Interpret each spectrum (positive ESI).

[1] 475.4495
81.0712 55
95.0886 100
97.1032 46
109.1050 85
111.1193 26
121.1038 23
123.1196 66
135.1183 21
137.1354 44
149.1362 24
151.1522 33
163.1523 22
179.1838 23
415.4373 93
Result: Small ions: 81.0712 C6H9+. No confident formula. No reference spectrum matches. Eluted at 18.3 min.

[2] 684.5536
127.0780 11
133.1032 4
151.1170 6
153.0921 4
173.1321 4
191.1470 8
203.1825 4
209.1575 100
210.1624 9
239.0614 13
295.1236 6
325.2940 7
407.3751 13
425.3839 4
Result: Best ion formula, uncertain: C43H74NO5+. This ion alone may not settle the call. Much of the strong signal is not assigned to this ion. Eluted at 18.9 min.

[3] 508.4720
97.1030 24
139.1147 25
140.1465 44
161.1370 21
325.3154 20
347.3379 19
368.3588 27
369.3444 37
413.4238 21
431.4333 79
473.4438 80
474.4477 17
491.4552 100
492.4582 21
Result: Best ion formula, uncertain: C32H62NO3+. This ion alone may not settle the call. Much of the strong signal is not assigned to this ion. Eluted at 18.0 min.

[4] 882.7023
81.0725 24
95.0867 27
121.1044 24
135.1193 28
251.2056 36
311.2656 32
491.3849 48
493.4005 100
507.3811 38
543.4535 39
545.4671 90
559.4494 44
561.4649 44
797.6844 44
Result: Small ions: 95.0867 C7H11+. No confident formula. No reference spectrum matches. Eluted at 18.7 min.

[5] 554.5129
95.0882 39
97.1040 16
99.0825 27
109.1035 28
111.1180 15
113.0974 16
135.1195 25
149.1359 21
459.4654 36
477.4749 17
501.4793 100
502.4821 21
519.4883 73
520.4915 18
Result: Main product ions: 113.0974 C7H13O+, 111.1180 C8H15+. Best ion formula, uncertain: C34H68NO4+. Much of the strong signal is not assigned to this ion. Eluted at 18.1 min.

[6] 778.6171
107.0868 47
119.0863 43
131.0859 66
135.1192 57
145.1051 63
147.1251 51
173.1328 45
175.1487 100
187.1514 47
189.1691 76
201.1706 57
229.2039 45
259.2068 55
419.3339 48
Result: Small ions: 107.0868 C8H11+. No confident formula. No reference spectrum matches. Eluted at 18.2 min.

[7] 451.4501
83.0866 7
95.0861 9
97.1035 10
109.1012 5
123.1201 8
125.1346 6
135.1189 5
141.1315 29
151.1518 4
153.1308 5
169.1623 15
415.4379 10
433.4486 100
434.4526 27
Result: Small ions: 95.0861 C7H11+, 83.0866 C6H11+. No confident formula. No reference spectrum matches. Eluted at 18.0 min.

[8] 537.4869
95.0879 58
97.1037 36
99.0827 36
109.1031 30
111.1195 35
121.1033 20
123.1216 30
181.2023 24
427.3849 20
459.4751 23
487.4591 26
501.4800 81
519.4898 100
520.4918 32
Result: Best ion formula, uncertain: C34H65O4+. This ion alone may not settle the call. Much of the strong signal is not assigned to this ion. Eluted at 18.1 min.

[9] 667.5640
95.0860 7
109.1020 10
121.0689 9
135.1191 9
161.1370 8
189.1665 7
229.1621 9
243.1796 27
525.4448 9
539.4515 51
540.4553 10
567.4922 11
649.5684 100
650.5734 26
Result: Small ions: 109.1020 C8H13+, 95.0860 C7H11+. No confident formula. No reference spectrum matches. Eluted at 18.9 min.

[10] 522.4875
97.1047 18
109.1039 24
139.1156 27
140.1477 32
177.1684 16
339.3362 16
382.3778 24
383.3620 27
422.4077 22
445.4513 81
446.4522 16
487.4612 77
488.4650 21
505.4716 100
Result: Best ion formula, uncertain: C33H64NO3+. This ion alone may not settle the call. Much of the strong signal is not assigned to this ion. Eluted at 18.5 min.

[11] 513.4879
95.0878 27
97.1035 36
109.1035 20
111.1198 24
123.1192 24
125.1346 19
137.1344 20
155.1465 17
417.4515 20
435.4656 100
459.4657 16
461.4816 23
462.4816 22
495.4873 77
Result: No confident formula. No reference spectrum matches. Eluted at 17.9 min.

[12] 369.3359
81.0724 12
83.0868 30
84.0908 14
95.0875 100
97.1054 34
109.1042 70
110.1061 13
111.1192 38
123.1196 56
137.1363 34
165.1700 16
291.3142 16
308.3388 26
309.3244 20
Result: Best ion formula, uncertain: C23H45O3+. Much of the strong signal is not assigned to this ion. Eluted at 18.1 min.

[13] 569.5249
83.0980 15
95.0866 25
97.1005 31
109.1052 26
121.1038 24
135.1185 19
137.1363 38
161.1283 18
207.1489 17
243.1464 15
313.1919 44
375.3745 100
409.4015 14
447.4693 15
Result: Small ions: 97.1005 C7H13+, 95.0866 C7H11+. No confident formula. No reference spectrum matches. Eluted at 18.7 min.

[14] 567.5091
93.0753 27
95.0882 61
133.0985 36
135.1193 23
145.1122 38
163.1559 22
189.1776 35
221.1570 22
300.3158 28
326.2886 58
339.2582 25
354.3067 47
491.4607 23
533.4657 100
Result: No confident formula. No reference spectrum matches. Eluted at 18.0 min.

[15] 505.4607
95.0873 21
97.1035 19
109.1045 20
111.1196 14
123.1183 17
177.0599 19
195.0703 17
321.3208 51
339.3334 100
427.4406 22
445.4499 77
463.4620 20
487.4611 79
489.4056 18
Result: No confident formula. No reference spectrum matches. Eluted at 18.5 min.

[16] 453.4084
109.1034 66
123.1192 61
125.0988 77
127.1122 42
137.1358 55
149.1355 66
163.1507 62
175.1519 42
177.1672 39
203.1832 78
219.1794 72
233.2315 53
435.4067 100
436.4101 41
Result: No confident formula. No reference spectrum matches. Eluted at 18.8 min.

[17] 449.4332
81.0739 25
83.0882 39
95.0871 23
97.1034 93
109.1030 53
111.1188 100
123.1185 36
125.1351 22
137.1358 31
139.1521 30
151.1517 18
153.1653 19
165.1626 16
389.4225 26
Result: Small ions: 153.1653 C11H21+, 95.0871 C7H11+. No confident formula. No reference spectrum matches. Eluted at 17.8 min.

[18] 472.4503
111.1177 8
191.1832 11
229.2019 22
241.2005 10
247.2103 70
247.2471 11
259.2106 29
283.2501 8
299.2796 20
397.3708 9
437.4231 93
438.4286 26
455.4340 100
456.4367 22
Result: The ion is C32H58NO+. A better scan would help confirm this. Much of the strong signal is not assigned to this ion. Eluted at 18.7 min.

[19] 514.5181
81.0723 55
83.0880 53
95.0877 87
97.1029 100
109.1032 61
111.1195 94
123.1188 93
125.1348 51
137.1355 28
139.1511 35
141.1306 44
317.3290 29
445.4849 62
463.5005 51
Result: Best ion formula, uncertain: C32H68NO3+. Much of the strong signal is not assigned to this ion. Eluted at 18.6 min.

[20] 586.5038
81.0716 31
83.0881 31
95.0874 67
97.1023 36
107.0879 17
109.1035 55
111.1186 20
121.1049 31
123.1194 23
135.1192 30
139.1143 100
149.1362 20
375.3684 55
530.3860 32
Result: Small ions: 97.1023 C7H13+. No confident formula. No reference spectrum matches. Eluted at 18.3 min.

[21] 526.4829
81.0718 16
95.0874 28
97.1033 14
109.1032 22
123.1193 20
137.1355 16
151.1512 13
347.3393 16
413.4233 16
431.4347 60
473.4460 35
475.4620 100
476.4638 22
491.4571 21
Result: Best ion formula, uncertain: C32H64NO4+. Eluted at 18.0 min.

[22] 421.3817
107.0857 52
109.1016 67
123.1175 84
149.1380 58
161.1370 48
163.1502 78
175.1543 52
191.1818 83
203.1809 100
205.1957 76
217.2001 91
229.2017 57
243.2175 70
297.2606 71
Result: Small ions: 109.1016 C8H13+. No confident formula. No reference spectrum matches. Eluted at 18.9 min.

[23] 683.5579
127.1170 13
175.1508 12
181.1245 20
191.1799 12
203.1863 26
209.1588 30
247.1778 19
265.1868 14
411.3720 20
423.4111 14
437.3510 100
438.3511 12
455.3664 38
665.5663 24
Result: Best ion formula, uncertain: C44H75O5+. This ion alone may not settle the call. Much of the strong signal is not assigned to this ion. Eluted at 18.4 min.

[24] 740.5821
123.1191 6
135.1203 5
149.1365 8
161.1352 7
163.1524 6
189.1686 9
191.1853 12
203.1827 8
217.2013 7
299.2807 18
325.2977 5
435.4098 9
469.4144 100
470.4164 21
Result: Best ion formula, uncertain: C44H79NNaO6+. This ion alone may not settle the call. Eluted at 18.5 min.

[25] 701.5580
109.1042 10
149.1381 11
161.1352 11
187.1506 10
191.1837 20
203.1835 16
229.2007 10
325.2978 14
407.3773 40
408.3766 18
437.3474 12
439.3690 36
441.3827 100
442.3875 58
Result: No confident formula. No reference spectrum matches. Eluted at 18.6 min.

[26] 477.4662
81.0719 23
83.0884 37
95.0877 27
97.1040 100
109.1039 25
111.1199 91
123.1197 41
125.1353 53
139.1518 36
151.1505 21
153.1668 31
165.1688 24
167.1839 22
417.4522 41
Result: No confident formula. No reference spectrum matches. Eluted at 18.7 min.

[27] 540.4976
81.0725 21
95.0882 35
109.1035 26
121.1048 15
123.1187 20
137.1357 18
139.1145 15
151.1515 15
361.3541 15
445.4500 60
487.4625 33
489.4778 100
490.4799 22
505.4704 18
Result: Best ion formula, uncertain: C33H66NO4+. Eluted at 18.5 min.

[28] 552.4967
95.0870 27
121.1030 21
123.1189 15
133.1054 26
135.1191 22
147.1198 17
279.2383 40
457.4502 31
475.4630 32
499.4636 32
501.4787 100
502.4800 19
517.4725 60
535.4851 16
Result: Best ion formula, uncertain: C34H66NO4+. Much of the strong signal is not assigned to this ion. Eluted at 18.5 min.

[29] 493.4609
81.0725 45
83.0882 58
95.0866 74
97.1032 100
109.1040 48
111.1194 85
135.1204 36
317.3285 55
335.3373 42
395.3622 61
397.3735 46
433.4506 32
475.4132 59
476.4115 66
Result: Small ions: 95.0866 C7H11+. No confident formula. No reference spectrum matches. Eluted at 18.7 min.

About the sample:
Source given for the study: eudicotyledons
Mass spectrometer: Maxis II q-TOF
Preparation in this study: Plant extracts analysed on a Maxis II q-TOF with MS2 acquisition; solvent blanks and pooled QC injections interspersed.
Project: Various plant parts
